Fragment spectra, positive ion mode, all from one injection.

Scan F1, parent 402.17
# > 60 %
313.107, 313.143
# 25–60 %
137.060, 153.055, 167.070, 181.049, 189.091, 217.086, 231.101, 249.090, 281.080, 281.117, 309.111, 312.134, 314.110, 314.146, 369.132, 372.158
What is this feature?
Fragments with one fitting formula: 153.055 C8H9O3+. Formula: undetermined. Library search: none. Elutes at 3.7 min.

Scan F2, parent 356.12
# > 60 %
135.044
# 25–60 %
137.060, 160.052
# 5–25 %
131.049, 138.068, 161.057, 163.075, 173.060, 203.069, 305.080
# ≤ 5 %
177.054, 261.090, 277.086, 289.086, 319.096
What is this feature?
Reads as calcium adduct ion (CaC15H26NO4S+). Estimated probability 0.65. Elutes at 4.0 min.

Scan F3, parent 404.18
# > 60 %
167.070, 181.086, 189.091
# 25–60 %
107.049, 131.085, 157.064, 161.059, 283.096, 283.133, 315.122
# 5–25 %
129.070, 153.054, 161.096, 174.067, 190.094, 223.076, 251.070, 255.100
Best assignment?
Fragments with one fitting formula: 131.085 C10H11+, 129.070 C10H9+, 107.049 C7H7O+. Formula: undetermined. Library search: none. Elutes at 3.6 min.

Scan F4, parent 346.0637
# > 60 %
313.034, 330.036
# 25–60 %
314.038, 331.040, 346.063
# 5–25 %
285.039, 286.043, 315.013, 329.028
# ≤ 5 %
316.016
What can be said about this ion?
Likely COc1cc2c(=O)oc3c(OC)c(O)cc4c(=O)oc(c1OC)c2c34 (C17H12O8, [M+H]+). Likely class: Tannins. The selected precursor is its M+1 isotope peak. Estimated probability 0.70. Elutes at 3.6 min.

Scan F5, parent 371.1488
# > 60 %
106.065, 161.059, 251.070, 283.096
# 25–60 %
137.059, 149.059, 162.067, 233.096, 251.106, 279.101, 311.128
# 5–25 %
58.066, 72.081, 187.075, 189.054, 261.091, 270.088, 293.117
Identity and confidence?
Fragments with one fitting formula: 106.065 C7H8N+, 72.081 C4H10N+, 58.066 C3H8N+. Formula: undetermined. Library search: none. Elutes at 3.8 min.

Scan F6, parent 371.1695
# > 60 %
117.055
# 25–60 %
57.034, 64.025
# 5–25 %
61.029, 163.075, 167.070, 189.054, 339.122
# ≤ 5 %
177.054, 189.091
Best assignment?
Fragments with one fitting formula: 117.055 C5H9O3+, 61.029 C2H5O2+, 57.034 C3H5O+. Formula: undetermined. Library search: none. Elutes at 3.5 min.

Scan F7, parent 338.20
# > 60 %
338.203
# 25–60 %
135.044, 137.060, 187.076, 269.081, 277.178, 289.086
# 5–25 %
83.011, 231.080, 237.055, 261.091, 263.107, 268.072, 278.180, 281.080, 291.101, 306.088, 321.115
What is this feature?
Formula: undetermined. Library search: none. Elutes at 3.9 min.

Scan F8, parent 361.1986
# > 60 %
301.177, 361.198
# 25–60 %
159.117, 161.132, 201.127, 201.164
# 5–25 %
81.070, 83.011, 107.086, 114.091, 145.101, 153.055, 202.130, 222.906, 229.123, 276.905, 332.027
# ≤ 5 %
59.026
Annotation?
Fragments with one fitting formula: 161.132 C12H17+, 159.117 C12H15+, 153.055 C8H9O3+, 145.101 C11H13+, 114.091 C6H12NO+, 107.086 C8H11+, 81.070 C6H9+. Formula: undetermined. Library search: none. Elutes at 4.0 min.

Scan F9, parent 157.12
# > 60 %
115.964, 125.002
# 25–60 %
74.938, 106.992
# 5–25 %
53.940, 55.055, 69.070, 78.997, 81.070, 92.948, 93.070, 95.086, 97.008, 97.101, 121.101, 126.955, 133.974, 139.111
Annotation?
Fragments with one fitting formula: 81.070 C6H9+. Formula: undetermined. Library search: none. Elutes at 3.7 min.

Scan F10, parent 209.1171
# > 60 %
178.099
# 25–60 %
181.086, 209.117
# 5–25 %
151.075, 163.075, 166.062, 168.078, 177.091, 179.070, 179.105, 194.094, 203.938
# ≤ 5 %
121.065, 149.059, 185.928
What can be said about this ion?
Formula: undetermined. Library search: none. Elutes at 3.9 min.

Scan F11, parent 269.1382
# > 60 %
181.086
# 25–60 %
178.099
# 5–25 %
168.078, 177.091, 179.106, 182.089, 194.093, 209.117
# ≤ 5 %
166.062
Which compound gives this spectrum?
Formula: undetermined. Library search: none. Elutes at 3.8 min.

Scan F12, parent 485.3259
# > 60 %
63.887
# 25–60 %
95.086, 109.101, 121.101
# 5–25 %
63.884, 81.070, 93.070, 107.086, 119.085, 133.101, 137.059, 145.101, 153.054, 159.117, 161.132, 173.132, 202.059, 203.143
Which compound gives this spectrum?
Fragments with one fitting formula: 173.132 C13H17+, 159.117 C12H15+, 145.101 C11H13+, 133.101 C10H13+, 119.085 C9H11+, 109.101 C8H13+, 107.086 C8H11+, 95.086 C7H11+, 93.070 C7H9+, 81.070 C6H9+. Formula: undetermined. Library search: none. Elutes at 3.8 min.

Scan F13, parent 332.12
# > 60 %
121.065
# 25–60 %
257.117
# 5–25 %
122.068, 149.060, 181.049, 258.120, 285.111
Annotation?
Likely formula C18H18O6 ([M+H]+, ion C18H19O6+). The selected precursor is its M+1 isotope peak. Estimated probability 0.72. Elutes at 3.9 min.

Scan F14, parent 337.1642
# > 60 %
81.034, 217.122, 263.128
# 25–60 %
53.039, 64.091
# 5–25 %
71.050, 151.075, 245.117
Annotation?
Fragments with one fitting formula: 81.034 C5H5O+, 71.050 C4H7O+, 53.039 C4H5+. Formula: undetermined. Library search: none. Elutes at 3.5 min.

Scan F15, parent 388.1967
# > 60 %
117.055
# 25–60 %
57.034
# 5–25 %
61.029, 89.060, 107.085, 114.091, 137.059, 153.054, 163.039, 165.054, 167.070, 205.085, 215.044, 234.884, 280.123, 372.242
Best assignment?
Fragments with one fitting formula: 117.055 C5H9O3+, 114.091 C6H12NO+, 107.085 C8H11+, 89.060 C4H9O2+, 61.029 C2H5O2+, 57.034 C3H5O+. Formula: undetermined. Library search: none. Elutes at 3.5 min.

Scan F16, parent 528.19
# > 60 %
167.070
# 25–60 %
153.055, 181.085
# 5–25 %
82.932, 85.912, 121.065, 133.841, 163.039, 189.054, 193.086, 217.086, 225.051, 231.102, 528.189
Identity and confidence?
Fragments with one fitting formula: 153.055 C8H9O3+, 121.065 C8H9O+. Formula: undetermined. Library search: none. Elutes at 3.6 min.

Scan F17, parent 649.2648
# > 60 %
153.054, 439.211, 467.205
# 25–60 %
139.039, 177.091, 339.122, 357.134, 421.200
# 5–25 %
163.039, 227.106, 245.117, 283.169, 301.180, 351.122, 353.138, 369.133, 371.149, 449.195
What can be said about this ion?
Fragments with one fitting formula: 139.039 C7H7O3+. Formula: undetermined. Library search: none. Elutes at 4.0 min.

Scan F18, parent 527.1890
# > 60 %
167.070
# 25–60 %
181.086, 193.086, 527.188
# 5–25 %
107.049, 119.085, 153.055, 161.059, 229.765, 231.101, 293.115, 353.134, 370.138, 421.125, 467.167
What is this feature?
Fragments with one fitting formula: 153.055 C8H9O3+, 107.049 C7H7O+. Formula: undetermined. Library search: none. Elutes at 3.6 min.

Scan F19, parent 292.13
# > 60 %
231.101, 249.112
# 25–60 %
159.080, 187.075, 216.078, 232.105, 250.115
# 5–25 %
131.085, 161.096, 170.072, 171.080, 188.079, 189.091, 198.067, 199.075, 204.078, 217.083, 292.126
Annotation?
Reads as calcium adduct ion (CaC10H24N2O5+). Estimated probability 0.55. Elutes at 3.6 min.

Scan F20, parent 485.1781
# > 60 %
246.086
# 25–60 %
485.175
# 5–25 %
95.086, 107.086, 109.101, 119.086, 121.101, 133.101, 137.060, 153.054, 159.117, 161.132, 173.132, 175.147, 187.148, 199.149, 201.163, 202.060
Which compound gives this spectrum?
Fragments with one fitting formula: 173.132 C13H17+, 159.117 C12H15+, 133.101 C10H13+, 119.086 C9H11+, 109.101 C8H13+, 107.086 C8H11+, 95.086 C7H11+. Formula: undetermined. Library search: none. Elutes at 3.8 min.

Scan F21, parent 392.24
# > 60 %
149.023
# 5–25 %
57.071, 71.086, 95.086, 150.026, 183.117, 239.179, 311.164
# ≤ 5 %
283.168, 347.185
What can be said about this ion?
Fragments with one fitting formula: 95.086 C7H11+, 71.086 C5H11+, 57.071 C4H9+. Formula: undetermined. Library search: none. Elutes at 3.8 min.

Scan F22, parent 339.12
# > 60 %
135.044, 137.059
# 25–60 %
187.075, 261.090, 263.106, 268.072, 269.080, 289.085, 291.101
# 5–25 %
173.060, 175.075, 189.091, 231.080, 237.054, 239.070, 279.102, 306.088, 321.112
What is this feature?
Formula: undetermined. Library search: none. Elutes at 3.9 min.

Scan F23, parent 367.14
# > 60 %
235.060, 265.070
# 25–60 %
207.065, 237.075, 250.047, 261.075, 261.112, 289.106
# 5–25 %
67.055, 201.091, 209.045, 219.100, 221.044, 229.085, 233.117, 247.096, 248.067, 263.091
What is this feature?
Fragments with one fitting formula: 67.055 C5H7+. Formula: undetermined. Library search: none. Elutes at 3.8 min.

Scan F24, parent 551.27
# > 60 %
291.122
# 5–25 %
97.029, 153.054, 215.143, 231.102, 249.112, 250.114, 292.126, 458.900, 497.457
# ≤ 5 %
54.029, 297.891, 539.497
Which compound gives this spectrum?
Fragments with one fitting formula: 97.029 C5H5O2+. Formula: undetermined. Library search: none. Elutes at 3.6 min.

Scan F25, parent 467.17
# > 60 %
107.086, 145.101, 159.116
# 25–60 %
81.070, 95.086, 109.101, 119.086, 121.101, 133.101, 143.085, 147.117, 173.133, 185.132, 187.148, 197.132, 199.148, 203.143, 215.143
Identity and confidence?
Fragments with one fitting formula: 173.133 C13H17+, 147.117 C11H15+, 145.101 C11H13+, 133.101 C10H13+, 119.086 C9H11+, 109.101 C8H13+, 107.086 C8H11+, 95.086 C7H11+, 81.070 C6H9+. Formula: undetermined. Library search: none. Elutes at 3.8 min.

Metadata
Source: Euphorbiaceae
Acquired on: Q-Exactive Plus
Study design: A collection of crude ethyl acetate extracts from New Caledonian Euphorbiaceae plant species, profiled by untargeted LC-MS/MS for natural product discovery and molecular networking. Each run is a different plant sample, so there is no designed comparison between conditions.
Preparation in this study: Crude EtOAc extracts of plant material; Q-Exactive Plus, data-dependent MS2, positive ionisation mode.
Setting: New Caledonia
Method: Q-Exactive Plus, ddMS2, positive mode
Material: plant crude extract
Extract: ethyl acetate
Project: New Caledonian Euphorbiaceae part1
